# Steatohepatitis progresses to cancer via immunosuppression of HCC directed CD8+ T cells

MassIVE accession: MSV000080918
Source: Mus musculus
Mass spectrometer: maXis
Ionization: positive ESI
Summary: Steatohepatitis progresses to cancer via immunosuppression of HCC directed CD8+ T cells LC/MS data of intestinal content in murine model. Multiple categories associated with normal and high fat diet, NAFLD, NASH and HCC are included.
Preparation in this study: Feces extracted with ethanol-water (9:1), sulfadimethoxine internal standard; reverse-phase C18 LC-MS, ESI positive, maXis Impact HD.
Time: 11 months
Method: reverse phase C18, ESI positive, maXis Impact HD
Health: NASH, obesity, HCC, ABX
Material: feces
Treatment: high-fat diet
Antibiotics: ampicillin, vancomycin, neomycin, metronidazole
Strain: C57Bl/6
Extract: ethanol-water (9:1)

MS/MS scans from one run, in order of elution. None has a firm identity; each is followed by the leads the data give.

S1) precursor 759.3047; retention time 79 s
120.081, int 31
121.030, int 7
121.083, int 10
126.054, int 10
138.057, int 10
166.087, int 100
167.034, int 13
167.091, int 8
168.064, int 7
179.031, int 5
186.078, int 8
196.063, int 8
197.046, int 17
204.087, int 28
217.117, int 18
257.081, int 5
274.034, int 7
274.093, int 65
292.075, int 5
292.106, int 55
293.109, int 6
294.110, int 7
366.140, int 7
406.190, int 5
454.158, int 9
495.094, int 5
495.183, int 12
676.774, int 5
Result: Best ion formula, uncertain: C30H51N2O20+. (p = 0.60).
Fragment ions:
- 120.081 = C8H10N+
- 126.054 = C6H8NO2+
- 166.087 = C9H12NO2+
- 167.034 = C8H7O4+
- 168.064 = C8H10NO3+
- 179.031 = C4H7N2O6+
- 197.046 = C9H9O5+
- 204.087 = C8H14NO5+
- 217.117 = C9H17N2O4+
- 257.081 = C15H13O4+
- 274.034 = C13H8NO6+
- 274.093 = C11H16NO7+
- 366.140 = C14H24NO10+
- 454.158 = C17H28NO13+
- 495.183 = C19H31N2O13+

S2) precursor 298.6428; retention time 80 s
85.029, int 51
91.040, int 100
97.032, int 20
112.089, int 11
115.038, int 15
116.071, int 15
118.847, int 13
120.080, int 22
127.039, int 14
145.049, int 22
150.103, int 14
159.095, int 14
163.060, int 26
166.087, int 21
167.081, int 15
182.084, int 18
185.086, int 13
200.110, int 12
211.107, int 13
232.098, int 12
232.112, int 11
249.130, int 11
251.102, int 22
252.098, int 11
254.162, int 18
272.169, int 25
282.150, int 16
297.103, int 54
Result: Fragments with one fitting formula: 85.029 C4H5O2+. No formula scored well. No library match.

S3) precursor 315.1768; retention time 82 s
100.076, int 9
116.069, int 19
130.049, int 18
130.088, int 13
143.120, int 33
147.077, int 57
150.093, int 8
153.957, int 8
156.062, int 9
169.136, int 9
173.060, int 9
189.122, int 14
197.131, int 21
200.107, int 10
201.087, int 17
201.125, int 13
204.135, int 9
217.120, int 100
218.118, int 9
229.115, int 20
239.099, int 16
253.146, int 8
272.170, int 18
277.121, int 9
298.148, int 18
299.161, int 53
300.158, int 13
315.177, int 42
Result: Neutral losses: HNCO to 272.170. No formula scored well. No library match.
